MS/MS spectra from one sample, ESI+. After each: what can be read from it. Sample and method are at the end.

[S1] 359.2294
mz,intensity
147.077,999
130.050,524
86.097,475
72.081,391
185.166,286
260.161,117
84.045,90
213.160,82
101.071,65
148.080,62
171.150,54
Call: Likely formula C16H30N4O5 ([M+H]+, ion C16H31N4O5+). Estimated probability 0.99. It comes off at 0.6 min.
Structure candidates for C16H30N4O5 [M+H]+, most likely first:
- Val-Leu-Gln, CC(C)CC(NC(=O)C(N)C(C)C)C(=O)NC(CCC(N)=O)C(=O)O (21%)
- Val-Ile-Gln, CCC(C)C(NC(=O)C(N)C(C)C)C(=O)NC(CCC(N)=O)C(=O)O (12%)
- other (67%)
Annotated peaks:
- 260.161 C11H22N3O4+
- 213.160 C11H21N2O2+
- 185.166 C10H21N2O+
- 171.150 C9H19N2O+
- 147.077 C5H11N2O3+
- 130.050 C5H8NO3+
- 101.071 C4H9N2O+
- 86.097 C5H12N+
- 84.045 C4H6NO+
- 72.081 C4H10N+

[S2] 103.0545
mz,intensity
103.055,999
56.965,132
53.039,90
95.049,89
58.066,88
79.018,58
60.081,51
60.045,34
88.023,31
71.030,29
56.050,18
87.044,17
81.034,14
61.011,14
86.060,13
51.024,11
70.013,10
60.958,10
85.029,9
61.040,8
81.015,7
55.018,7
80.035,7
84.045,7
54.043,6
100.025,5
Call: Best ion formula, uncertain: C8H7+. This spectrum alone may not be enough to confirm it. It comes off at 0.5 min.

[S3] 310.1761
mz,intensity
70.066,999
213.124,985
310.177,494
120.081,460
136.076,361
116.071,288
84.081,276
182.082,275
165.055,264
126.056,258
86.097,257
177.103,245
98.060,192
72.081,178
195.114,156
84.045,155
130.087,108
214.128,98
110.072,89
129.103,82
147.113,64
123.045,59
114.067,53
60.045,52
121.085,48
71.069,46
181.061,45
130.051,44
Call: [M+H]+ of C15H23N3O4; a weak lead is Pro-Pro-Pro, O=C(O)C1CCCN1C(=O)C1CCCN1C(=O)C1CCCN1 or something close to it. Class: Polypeptides. Estimated probability 0.61. It comes off at 0.6 min.
Structure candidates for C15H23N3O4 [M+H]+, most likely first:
- Pro-Pro-Pro, O=C(O)C1CCCN1C(=O)C1CCCN1C(=O)C1CCCN1 (61%)
- other (39%)
Annotated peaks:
- 310.177 C15H24N3O4+ precursor
- 213.124 C10H17N2O3+
- 195.114 C10H15N2O2+
- 182.082 C9H12NO3+
- 181.061 C8H9N2O3+
- 177.103 C10H13N2O+
- 165.055 C9H9O3+
- 147.113 C6H15N2O2+
- 136.076 C8H10NO+
- 130.087 C6H12NO2+
- 130.051 C5H8NO3+
- 129.103 C6H13N2O+
- 126.056 C6H8NO2+
- 123.045 C7H7O2+
- 120.081 C8H10N+
- 116.071 C5H10NO2+
- 114.067 C4H8N3O+
- 110.072 C5H8N3+
- 98.060 C5H8NO+
- 86.097 C5H12N+
- 84.081 C5H10N+
- 84.045 C4H6NO+
- 72.081 C4H10N+
- 70.066 C4H8N+
- 60.045 C2H6NO+

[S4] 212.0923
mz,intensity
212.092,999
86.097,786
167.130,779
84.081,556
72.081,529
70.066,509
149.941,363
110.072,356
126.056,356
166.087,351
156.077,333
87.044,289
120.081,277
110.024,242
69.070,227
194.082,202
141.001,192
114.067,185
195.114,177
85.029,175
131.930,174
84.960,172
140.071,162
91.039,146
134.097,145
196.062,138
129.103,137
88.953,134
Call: Best ion formula, uncertain: C10H14NO4+. Estimated probability 0.69. It comes off at 0.6 min.
Annotated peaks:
- 212.092 C10H14NO4+ precursor
- 196.062 C9H10NO4+
- 194.082 C10H12NO3+
- 166.087 C9H12NO2+
- 140.071 C7H10NO2+
- 134.097 C9H12N+
- 126.056 C6H8NO2+
- 120.081 C8H10N+
- 110.024 C5H4NO2+
- 91.039 C3H7O3+
- 87.044 C4H7O2+
- 85.029 C4H5O2+
- 84.081 C5H10N+
- 72.081 C4H10N+
- 70.066 C4H8N+
- 69.070 C5H9+

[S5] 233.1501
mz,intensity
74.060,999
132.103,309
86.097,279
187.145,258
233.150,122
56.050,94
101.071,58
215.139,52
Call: Likely formula C10H20N2O4 ([M+H]+, ion C10H21N2O4+). Estimated probability 0.98. It comes off at 0.6 min.
Structure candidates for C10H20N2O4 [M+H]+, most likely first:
- Threonylleucine, CC(C)CC(NC(=O)C(N)C(C)O)C(=O)O (30%)
- Thr-Ile, CCC(C)C(NC(=O)C(N)C(C)O)C(=O)O (10%)
- other (60%)
Annotated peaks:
- 233.150 C10H21N2O4+ precursor
- 215.139 C10H19N2O3+
- 187.145 C9H19N2O2+
- 132.103 C6H14NO2+
- 101.071 C4H9N2O+
- 86.097 C5H12N+
- 74.060 C3H8NO+
- 56.050 C3H6N+

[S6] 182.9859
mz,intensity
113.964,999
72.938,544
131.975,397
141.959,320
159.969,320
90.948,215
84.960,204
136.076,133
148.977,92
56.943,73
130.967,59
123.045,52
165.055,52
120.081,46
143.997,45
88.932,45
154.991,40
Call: Reads as inorganic or metal-containing ion. Estimated probability 0.80. It comes off at 0.6 min.

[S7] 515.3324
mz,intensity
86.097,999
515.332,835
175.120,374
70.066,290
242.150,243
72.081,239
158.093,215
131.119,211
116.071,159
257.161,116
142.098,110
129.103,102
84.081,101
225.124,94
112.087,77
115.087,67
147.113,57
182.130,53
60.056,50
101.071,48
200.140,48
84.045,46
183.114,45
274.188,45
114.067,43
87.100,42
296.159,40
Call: Likely formula C22H42N8O6 ([M+H]+, ion C22H43N8O6+). Estimated probability 0.70. It comes off at 0.6 min.
Annotated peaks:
- 515.332 C22H43N8O6+ precursor
- 274.188 C11H24N5O3+
- 257.161 C11H21N4O3+
- 242.150 C11H20N3O3+
- 225.124 C11H17N2O3+
- 200.140 C9H18N3O2+
- 183.114 C9H15N2O2+
- 182.130 C9H16N3O+
- 175.120 C6H15N4O2+
- 158.093 C6H12N3O2+
- 147.113 C6H15N2O2+
- 142.098 C6H12N3O+
- 131.119 C6H15N2O+
- 129.103 C6H13N2O+
- 116.071 C5H10NO2+
- 115.087 C5H11N2O+
- 114.067 C4H8N3O+
- 112.087 C5H10N3+
- 101.071 C4H9N2O+
- 86.097 C5H12N+
- 84.081 C5H10N+
- 84.045 C4H6NO+
- 72.081 C4H10N+
- 70.066 C4H8N+

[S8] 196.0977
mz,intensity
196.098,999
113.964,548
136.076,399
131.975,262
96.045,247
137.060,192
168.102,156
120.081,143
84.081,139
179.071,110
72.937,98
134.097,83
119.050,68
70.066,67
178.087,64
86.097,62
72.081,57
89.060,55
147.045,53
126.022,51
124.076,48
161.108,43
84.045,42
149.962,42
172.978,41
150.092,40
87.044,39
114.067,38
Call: Best ion formula, uncertain: C10H14NO3+. Estimated probability 0.80. It comes off at 0.6 min.
Annotated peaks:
- 196.098 C10H14NO3+ precursor
- 179.071 C10H11O3+
- 178.087 C10H12NO2+
- 168.102 C9H14NO2+
- 150.092 C9H12NO+
- 147.045 C9H7O2+
- 137.060 C8H9O2+
- 136.076 C8H10NO+
- 134.097 C9H12N+
- 124.076 C7H10NO+
- 120.081 C8H10N+
- 119.050 C8H7O+
- 96.045 C5H6NO+
- 89.060 C4H9O2+
- 87.044 C4H7O2+
- 84.081 C5H10N+
- 84.045 C4H6NO+
- 72.081 C4H10N+
- 70.066 C4H8N+

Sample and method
Organism or sample type: Mus musculus
Mass spectrometer: Q-Exactive
Material: feces
Data set: assorted dataset
Tags: hypoxia atherosclerosis sleep apnea
